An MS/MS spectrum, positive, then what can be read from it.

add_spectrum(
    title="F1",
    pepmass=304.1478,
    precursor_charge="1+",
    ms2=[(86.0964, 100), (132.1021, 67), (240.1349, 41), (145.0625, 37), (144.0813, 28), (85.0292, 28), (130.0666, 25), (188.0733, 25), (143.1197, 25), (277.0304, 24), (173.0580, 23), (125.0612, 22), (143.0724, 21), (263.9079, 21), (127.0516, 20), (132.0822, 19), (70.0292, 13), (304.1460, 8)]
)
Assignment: Low-mass fragments fit 144.0813 C10H10N+, 86.0964 C5H12N+, 85.0292 C4H5O2+, 70.0292 C3H4NO+. No confident formula. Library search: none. Observed at 44 s.

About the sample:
Organism: Homo sapiens
MS platform: Q Exactive
Preparation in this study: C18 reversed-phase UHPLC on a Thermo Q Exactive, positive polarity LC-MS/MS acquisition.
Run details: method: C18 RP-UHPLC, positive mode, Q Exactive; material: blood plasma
Project: ONR HumanStudy
